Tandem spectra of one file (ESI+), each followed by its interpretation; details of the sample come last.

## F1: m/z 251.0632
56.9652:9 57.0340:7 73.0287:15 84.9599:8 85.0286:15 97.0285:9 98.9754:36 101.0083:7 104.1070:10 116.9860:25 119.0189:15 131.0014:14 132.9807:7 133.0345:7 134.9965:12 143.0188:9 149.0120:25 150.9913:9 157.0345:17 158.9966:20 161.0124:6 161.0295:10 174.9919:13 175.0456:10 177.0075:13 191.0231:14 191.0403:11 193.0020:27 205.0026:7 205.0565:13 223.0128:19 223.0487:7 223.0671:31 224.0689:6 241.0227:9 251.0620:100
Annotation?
By mass alone: 85.0286 C4H5O2+, 73.0287 C3H5O2+, 57.0340 C3H5O+. No confident formula. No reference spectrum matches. Retention 17 s.

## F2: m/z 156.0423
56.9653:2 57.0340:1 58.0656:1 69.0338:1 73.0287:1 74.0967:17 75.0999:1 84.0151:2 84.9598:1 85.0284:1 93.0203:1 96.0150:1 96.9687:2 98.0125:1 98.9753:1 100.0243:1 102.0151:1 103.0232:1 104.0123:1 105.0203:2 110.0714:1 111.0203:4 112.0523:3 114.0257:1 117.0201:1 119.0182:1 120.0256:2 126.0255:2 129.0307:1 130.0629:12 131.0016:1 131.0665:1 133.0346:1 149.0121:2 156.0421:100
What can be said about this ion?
Precursor loses CO2 to 112.0523, CH3NO to 111.0203. No confident formula. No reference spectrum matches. Retention 17 s.

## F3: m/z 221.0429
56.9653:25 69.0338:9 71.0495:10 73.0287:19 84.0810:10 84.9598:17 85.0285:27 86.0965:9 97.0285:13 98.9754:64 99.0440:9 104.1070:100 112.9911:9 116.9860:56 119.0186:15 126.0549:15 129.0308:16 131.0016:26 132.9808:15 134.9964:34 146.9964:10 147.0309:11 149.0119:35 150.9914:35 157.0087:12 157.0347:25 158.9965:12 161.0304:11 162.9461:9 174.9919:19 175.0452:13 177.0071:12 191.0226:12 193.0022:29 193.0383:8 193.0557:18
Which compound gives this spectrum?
By mass alone: 85.0285 C4H5O2+, 73.0287 C3H5O2+. No confident formula. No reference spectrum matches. Retention 17 s.

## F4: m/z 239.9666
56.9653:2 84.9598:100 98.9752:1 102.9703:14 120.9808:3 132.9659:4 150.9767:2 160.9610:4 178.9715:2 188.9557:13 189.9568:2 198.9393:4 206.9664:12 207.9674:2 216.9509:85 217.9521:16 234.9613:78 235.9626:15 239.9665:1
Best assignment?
Reads as inorganic or metal-containing ion. Retention 15 s.

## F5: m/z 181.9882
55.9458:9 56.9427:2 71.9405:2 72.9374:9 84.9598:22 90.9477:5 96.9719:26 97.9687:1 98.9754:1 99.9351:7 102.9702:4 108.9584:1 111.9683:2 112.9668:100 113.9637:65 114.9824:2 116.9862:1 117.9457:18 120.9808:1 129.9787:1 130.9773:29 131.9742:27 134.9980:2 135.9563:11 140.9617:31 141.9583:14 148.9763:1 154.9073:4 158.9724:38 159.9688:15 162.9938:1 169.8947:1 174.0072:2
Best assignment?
Reads as inorganic or metal-containing ion. Retention 14 s.

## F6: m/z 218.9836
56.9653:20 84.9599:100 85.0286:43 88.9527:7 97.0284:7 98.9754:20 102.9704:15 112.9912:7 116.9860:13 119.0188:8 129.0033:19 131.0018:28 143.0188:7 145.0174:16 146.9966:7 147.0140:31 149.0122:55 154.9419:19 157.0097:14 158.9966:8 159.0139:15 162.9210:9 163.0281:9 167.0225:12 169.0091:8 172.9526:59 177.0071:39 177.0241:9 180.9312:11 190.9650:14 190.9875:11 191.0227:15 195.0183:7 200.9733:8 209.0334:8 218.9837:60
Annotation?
Reads as calcium adduct ion (CaC5H8N2O3Cl+). Retention 16 s.

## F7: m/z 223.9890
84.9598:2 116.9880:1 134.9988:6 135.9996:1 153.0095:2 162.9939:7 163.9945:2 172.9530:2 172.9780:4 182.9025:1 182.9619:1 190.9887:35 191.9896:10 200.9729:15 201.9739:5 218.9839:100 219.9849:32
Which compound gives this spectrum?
Reads as metal adduct ion. Retention 15 s.

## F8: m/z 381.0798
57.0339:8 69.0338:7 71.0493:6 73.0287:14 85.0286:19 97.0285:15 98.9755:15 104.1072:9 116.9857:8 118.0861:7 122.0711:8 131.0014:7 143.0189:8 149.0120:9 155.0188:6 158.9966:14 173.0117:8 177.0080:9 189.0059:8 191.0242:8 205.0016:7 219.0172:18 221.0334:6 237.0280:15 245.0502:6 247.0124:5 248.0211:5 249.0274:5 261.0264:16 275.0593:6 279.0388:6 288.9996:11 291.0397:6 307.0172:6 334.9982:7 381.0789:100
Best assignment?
By mass alone: 118.0861 C5H12NO2+, 104.1072 C5H14NO+, 85.0286 C4H5O2+, 73.0287 C3H5O2+, 57.0339 C3H5O+. Commonly read as 104.1072 (choline), though other structures fit. Tentative formulas, best first: C11H18N4O9P+ (score 0.12, explains 90%). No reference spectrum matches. Retention 17 s.

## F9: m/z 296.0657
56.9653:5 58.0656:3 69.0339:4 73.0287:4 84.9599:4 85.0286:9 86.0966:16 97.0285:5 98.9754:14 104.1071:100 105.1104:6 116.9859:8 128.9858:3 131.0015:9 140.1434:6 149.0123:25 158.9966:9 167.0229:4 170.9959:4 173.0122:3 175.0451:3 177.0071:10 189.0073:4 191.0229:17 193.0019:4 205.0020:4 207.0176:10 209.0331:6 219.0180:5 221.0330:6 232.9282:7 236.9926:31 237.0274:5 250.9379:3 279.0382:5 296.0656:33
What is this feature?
Tentatively Glycero-3-phosphocholine, C[N+](C)(C)CCOP(=O)([O-])OCC(O)CO (C8H20NO6P, [M+K]+). Retention 17 s.
Chance of each structure for C8H20NO6P [M+K]+: Glycero-3-phosphocholine, C[N+](C)(C)CCOP(=O)([O-])OCC(O)CO (58%); other (42%)
Fragment ions: 69.0339 C4H5O+; 73.0287 C3H5O2+; 85.0286 C4H5O2+; 86.0966 C5H12N+; 97.0285 C5H5O2+ (loss of C3H15KNO4P); 104.1071 C5H14NO+ (loss of C3H6KO5P); 177.0071 C4H11KO3P+ (loss of C4H9NO3); 189.0073 C5H11KO3P+ (loss of C3H9NO3); 191.0229 C5H13KO3P+ (loss of C3H7NO3); 193.0019 C4H11KO4P+ (loss of C4H9NO2); 205.0020 C5H11KO4P+ (loss of C3H9NO2); 207.0176 C5H13KO4P+ (loss of C3H7NO2); 209.0331 C5H15KO4P+ (loss of C3H5NO2); 219.0180 C6H13KO4P+ (loss of C2H7NO2); 221.0330 C6H15KO4P+ (loss of C2H5NO2); 236.9926 C5H11KO6P+ (loss of C3H9N); 237.0274 C6H15KO5P+ (loss of C2H5NO); 279.0382 C8H17KO6P+ (loss of NH3); 296.0656 C8H20KNO6P+ (precursor)

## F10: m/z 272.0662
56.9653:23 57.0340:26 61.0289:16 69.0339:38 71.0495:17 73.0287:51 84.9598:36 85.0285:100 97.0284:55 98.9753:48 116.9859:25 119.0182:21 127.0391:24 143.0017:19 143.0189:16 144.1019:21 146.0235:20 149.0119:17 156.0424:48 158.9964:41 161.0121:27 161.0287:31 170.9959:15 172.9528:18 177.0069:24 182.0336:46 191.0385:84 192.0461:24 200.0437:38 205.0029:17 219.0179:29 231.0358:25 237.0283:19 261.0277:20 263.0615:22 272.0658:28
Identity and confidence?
Precursor loses H2O + NH3 to 237.0283. By mass alone: 85.0285 C4H5O2+, 73.0287 C3H5O2+, 69.0339 C4H5O+, 61.0289 C2H5O2+, 57.0340 C3H5O+. No confident formula. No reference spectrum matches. Retention 18 s.

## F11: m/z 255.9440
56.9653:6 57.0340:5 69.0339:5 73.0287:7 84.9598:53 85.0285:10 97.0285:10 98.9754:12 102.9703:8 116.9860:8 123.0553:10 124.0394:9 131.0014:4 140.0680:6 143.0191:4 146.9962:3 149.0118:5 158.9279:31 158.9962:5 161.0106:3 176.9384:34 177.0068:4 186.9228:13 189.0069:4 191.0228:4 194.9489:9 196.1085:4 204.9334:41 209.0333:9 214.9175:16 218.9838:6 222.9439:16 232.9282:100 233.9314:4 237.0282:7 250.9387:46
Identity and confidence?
Reads as inorganic or metal-containing ion. Retention 16 s.

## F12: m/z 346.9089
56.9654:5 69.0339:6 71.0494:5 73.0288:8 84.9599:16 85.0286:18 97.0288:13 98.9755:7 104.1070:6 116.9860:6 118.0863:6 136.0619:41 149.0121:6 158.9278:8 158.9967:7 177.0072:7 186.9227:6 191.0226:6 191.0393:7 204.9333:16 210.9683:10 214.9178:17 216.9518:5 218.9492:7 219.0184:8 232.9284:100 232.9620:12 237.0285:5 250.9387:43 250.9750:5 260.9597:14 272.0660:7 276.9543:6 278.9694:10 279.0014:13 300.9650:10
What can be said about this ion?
Reads as inorganic or metal-containing ion. Retention 16 s.

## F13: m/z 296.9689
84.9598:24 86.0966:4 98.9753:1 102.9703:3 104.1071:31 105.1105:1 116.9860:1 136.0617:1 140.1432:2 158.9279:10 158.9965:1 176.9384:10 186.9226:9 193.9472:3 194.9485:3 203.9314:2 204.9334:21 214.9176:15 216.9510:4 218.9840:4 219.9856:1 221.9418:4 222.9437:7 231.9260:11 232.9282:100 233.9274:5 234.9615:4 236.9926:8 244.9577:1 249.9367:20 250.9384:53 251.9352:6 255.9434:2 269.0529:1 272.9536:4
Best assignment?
Reads as inorganic or metal-containing ion. Retention 15 s.

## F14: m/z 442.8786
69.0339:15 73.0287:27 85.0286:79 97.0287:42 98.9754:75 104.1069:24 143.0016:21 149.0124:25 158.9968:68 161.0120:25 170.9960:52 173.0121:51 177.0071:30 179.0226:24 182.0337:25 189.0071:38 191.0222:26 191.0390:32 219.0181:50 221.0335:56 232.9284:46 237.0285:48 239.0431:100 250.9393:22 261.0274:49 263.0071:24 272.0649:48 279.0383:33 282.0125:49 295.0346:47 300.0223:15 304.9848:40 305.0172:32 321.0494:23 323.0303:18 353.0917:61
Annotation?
By mass alone: 104.1069 C5H14NO+, 85.0286 C4H5O2+, 73.0287 C3H5O2+, 69.0339 C4H5O+. Commonly read as 104.1069 (choline), though other structures fit. No confident formula. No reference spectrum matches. Retention 16 s.

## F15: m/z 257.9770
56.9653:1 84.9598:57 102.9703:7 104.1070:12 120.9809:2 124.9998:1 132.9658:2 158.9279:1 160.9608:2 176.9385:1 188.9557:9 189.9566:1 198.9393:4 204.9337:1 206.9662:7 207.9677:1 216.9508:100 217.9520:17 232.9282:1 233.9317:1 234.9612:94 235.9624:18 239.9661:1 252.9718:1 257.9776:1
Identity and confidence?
Reads as inorganic or metal-containing ion. Retention 15 s.

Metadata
Organism: Mus musculus
Acquired on: Q Exactive
Study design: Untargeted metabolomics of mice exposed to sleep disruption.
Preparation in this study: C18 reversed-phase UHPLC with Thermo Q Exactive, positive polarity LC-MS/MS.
Treatment: sleep disruption (group not specified)
Method: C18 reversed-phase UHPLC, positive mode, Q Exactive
Strain: C57BL/6N
Project: ONR MouseStudy
